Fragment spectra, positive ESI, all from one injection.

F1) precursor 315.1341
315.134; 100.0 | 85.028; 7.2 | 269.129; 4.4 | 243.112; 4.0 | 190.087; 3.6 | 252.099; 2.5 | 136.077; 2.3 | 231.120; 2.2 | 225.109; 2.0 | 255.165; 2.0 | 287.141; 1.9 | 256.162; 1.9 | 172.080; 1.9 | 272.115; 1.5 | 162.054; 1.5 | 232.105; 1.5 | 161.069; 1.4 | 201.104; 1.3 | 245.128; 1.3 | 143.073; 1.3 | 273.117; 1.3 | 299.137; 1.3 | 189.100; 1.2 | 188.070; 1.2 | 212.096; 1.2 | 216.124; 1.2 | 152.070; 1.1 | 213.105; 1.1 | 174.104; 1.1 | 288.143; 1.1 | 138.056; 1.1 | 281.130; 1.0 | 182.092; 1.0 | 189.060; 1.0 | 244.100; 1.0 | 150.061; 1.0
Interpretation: Likely formula C17H18N2O4 ([M+H]+, ion C17H19N2O4+). Elutes at 278 s.

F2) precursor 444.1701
321.101; 100.0 C14H17N4O3S+ (C7H9NO lost) | 167.015; 36.0 C8H7O2S+ | 304.075; 19.7 C14H14N3O3S+ (C7H12N2O lost) | 98.097; 17.5 C6H12N+ | 322.107; 16.9 | 286.062; 14.5 | 150.064; 11.7 | 347.080; 11.4 C15H15N4O4S+ (C6H11N lost) | 120.057; 9.0 | 218.994; 8.4 | 293.099; 8.1 | 309.062; 8.1 C15H9N4O4+ (C6H17NS lost) | 305.085; 7.6 | 121.040; 7.3 C6H5N2O+ | 144.084; 6.7 C7H14NS+ | 323.103; 6.7 | 268.168; 6.5 | 210.027; 6.4 | 283.039; 6.4 | 331.227; 6.4 | 113.060; 6.2 C6H9O2+ | 388.257; 6.1 | 166.032; 5.9 C8H8NOS+ | 148.046; 5.8 | 340.230; 5.8 | 79.054; 5.6 C6H7+ | 149.001; 5.6 C3H5N2O3S+ | 185.022; 5.6 | 211.087; 5.6 | 320.127; 5.3 | 383.220; 5.3 | 211.031; 5.2 | 119.047; 5.0 | 131.060; 5.0 C8H7N2+ | 144.955; 5.0 | 302.022; 5.0
Interpretation: Likely formula C21H25N5O4S ([M+H]+, ion C21H26N5O4S+). (p = 0.80). Elutes at 279 s.
Candidates, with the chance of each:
Cc1cnc(C(=O)NCCc2ccc(S(=O)(=O)NC(=O)NC3CC=CCC3)cc2)cn1 as [M+H]+ (in silico), p=0.09
4-trans-Hydroxyglipizide, Cc1cnc(C(=O)NCCc2ccc(S(=O)(=O)NC(=O)NC3CCC(O)CC3)cc2)cn1 as [M+H-H2O]+, p=0.07
Cc1cnc(C(=O)NCCc2ccc(S(=O)(=O)NC(=O)NC3C=CCCC3)cc2)cn1 as [M+H]+ (in silico), p=0.05
none of these, p=0.79

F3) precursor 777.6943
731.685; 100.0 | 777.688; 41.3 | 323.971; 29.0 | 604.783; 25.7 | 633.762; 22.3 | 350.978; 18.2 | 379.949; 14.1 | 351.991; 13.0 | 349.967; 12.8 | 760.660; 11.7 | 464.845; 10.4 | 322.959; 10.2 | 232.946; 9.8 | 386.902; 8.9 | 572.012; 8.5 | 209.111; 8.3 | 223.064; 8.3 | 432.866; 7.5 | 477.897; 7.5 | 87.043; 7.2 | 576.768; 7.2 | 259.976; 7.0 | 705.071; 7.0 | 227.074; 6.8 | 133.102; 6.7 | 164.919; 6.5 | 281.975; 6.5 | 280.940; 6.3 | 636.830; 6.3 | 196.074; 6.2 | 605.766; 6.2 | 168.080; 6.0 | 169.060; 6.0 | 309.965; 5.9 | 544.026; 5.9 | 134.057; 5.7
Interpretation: Ion formula probably C49H93O6+. This scan alone may not settle the call. Much of the strong signal is not assigned to this ion. Elutes at 279 s.

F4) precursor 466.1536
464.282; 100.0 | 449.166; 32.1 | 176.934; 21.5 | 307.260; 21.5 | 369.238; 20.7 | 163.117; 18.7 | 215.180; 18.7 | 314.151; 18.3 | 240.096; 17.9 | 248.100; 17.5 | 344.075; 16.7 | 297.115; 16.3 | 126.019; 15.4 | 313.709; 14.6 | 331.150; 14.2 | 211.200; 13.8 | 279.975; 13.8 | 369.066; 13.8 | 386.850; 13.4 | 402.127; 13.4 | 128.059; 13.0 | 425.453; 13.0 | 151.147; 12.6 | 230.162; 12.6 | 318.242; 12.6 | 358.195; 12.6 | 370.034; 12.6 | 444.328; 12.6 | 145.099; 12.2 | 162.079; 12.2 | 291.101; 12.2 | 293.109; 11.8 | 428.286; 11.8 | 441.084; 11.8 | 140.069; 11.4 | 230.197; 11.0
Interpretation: Ion formula probably C21H25N5NaO4S+. This ion alone may not settle the call. Elutes at 279 s.

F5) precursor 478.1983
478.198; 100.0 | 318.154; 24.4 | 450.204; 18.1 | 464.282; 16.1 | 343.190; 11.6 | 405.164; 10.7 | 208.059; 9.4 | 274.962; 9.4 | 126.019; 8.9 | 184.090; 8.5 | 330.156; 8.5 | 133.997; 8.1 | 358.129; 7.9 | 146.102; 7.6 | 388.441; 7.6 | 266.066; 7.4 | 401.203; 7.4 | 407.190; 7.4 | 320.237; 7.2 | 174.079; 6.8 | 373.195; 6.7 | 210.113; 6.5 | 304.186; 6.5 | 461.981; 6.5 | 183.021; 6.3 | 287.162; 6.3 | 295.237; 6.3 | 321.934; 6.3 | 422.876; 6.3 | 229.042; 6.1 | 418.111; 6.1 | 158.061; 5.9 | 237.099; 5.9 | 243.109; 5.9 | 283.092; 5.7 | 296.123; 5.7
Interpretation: Precursor loses CO to 450.204. Fragments with one fitting formula: 126.019 C5H4NO3+. No confident formula. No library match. Elutes at 280 s.

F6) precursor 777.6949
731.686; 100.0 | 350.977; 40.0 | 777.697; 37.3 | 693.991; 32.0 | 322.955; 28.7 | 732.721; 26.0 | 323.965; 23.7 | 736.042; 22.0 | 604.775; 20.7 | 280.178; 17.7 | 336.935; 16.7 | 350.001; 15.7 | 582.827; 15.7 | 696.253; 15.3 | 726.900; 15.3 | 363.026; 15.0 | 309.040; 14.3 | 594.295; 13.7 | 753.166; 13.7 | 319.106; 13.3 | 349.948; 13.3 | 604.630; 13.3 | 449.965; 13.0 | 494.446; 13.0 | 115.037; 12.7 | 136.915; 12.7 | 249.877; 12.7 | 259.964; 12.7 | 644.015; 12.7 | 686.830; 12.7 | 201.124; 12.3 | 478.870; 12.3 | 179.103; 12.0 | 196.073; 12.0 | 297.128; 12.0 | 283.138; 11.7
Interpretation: Ion formula probably C49H93O6+. This scan alone may not settle the call. Much of the strong signal is not assigned to this ion. Elutes at 281 s.

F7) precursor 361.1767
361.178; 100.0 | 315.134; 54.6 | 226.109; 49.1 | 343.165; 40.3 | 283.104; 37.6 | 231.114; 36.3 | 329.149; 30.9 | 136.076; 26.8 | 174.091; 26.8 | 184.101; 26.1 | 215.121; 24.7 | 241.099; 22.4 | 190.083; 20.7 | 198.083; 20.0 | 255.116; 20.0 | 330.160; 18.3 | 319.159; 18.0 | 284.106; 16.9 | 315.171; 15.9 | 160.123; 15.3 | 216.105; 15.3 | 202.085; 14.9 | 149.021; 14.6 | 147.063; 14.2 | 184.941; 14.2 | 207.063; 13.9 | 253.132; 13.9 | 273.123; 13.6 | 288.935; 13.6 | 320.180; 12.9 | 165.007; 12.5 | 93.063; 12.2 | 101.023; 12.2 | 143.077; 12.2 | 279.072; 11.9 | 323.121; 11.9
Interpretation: Precursor loses H2O to 343.165, CH4O to 329.149, CH2O2 to 315.171, C2H6O to 315.134. Fragments with one fitting formula: 136.076 C8H10NO+. Possible markers: 136.076 (tyrosine immonium). No confident formula. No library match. Elutes at 281 s.

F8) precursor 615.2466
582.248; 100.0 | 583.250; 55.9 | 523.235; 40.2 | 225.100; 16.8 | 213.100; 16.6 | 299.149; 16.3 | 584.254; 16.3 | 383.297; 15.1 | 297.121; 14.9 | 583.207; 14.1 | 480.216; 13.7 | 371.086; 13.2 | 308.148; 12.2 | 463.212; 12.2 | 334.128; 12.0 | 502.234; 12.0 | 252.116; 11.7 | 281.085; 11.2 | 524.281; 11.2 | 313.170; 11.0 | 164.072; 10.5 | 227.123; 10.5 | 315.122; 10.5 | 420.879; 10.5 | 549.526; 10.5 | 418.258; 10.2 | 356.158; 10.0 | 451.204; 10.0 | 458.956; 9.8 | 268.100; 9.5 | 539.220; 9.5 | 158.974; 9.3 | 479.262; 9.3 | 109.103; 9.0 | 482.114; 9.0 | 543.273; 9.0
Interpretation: No confident formula. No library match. Elutes at 281 s.

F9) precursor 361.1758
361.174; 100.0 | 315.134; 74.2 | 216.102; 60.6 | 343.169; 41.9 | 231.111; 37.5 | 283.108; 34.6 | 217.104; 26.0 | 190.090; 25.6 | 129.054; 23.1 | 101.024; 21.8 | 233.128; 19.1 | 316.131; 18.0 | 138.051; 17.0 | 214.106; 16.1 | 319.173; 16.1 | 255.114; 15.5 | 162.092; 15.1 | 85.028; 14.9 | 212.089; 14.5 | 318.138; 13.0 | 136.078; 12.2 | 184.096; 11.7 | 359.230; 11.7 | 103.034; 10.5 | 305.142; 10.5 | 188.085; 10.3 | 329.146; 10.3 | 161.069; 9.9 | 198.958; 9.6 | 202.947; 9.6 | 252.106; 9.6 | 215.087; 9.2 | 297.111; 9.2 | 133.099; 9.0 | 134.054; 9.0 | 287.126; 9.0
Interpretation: Likely formula C19H24N2O5 ([M+H]+, ion C19H25N2O5+). Elutes at 282 s.

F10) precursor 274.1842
137.132; 100.0 C10H17+ (C4H11NO2S lost) | 257.158; 90.1 | 179.143; 67.9 C12H19O+ (C2H9NOS lost) | 95.083; 28.3 | 81.070; 25.1 C6H9+ (C8H19NO2S lost) | 274.185; 23.0 C14H28NO2S+ (precursor) | 161.132; 21.7 C12H17+ (C2H11NO2S lost) | 197.154; 17.7 | 109.099; 13.3 | 258.156; 13.1 | 180.152; 12.2 | 169.105; 10.8 | 188.096; 9.9 | 179.120; 9.7 | 254.016; 8.9 | 123.080; 8.2 C8H11O+ (C6H17NOS lost) | 219.180; 8.2 | 193.174; 8.0 | 272.263; 8.0 | 137.108; 6.5 | 149.095; 6.3 C10H13O+ (C4H15NOS lost) | 211.075; 6.3 | 145.065; 5.7 | 256.132; 5.7 | 255.907; 5.3 | 135.119; 4.2 | 170.040; 4.0
Interpretation: Ion formula probably C14H28NO2S+. This scan alone may not settle the call. (p = 0.77). Elutes at 282 s.

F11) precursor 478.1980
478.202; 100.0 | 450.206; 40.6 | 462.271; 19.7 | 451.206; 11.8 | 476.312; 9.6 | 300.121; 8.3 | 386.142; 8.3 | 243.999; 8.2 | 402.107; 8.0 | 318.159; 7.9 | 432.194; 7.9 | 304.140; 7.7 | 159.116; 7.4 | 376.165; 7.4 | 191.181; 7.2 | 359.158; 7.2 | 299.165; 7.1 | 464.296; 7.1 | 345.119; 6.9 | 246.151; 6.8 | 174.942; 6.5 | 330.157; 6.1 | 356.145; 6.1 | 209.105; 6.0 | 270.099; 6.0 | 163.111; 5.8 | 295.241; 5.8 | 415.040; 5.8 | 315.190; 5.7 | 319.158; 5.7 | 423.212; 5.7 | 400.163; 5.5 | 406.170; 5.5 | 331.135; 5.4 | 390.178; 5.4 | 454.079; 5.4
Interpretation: Fragments with one fitting formula: 163.111 C11H15O+, 159.116 C12H15+. No confident formula. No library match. Elutes at 282 s.

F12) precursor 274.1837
137.132; 100.0 C10H17+ (C4H11NO2S lost) | 257.158; 73.5 | 135.116; 53.9 C10H15+ (C4H13NO2S lost) | 179.146; 39.7 | 119.086; 38.7 C9H11+ (C5H17NO2S lost) | 161.135; 35.2 C9H21S+ (C5H7NO2 lost) | 95.086; 20.3 C7H11+ (C7H17NO2S lost) | 180.147; 15.8 | 113.061; 13.9 | 225.154; 12.9 | 133.092; 12.6 | 217.065; 11.9 | 97.102; 11.3 | 106.070; 11.3 | 197.908; 11.0 | 199.063; 11.0 | 202.938; 11.0 | 183.208; 10.6 | 184.077; 10.6 | 203.110; 10.3 C10H19O2S+ (C4H9N lost) | 210.922; 10.0 | 120.104; 9.7 | 182.881; 9.4 | 97.064; 8.1 C6H9O+ (C8H19NOS lost) | 258.161; 7.7 | 116.986; 6.5 | 141.837; 5.2 | 101.056; 4.2
Interpretation: Likely formula C14H27NO2S ([M+H]+, ion C14H28NO2S+). This scan alone may not settle the call. (p = 0.73). Elutes at 283 s.

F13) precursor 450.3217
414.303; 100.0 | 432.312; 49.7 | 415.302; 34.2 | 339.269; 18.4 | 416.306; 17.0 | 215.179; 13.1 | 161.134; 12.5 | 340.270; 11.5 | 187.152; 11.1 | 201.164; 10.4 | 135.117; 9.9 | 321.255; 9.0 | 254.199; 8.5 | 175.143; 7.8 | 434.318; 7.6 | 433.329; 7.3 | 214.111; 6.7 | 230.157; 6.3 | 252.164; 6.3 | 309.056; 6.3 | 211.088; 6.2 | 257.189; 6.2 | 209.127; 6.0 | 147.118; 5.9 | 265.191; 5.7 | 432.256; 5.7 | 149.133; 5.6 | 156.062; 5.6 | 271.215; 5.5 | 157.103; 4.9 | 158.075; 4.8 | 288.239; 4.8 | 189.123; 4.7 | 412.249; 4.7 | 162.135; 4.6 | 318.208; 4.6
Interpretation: Ion formula C26H44NO5+; adduct and structure open. This scan alone may not settle the call. Elutes at 283 s.

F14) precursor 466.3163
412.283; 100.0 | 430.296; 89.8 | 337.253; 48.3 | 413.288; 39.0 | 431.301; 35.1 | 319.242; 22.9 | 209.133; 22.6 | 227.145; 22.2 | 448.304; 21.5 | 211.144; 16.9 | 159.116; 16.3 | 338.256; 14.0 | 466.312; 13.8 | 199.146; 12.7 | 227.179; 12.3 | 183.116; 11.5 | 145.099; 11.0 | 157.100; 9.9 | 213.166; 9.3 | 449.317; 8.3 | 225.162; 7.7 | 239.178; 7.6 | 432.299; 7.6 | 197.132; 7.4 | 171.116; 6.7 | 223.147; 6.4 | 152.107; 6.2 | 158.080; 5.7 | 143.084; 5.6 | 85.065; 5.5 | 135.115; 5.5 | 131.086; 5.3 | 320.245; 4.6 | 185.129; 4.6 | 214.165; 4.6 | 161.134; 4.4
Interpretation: Ion formula C26H44NO6+; adduct and structure open. Elutes at 285 s.

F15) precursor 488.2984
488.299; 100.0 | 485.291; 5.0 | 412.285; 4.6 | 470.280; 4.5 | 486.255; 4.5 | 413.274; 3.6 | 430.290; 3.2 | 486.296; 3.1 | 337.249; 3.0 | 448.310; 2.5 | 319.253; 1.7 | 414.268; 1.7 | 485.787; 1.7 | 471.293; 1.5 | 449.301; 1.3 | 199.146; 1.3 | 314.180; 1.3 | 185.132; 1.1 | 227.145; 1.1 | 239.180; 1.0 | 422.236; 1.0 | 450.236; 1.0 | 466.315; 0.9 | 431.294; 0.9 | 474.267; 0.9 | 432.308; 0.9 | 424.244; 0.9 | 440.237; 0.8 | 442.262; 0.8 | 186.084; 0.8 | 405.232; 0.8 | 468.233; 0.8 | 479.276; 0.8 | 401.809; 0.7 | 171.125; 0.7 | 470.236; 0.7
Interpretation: Ion formula C26H43NNaO6+; adduct and structure open. Elutes at 286 s.

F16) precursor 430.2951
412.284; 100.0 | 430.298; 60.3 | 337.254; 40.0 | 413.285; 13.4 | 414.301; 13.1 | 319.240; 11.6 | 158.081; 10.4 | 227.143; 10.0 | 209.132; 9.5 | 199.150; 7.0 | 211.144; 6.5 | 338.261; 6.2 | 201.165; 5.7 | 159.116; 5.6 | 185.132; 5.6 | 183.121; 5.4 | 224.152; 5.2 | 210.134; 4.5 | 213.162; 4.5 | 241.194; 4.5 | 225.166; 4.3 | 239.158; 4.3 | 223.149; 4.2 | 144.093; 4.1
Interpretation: Precursor loses H2O to 412.284. Fragments with one fitting formula: 158.081 C7H12NO3+. No confident formula. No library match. Elutes at 287 s.

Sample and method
Sample origin: Homo sapiens
MS platform: maXis 4G
Preparation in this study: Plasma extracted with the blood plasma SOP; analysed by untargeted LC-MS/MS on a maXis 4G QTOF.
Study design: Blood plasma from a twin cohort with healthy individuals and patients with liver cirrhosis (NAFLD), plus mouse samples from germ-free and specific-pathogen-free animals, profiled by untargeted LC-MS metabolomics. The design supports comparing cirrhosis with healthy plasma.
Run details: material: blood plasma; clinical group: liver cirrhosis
Project: Nobel twin study blood plasma
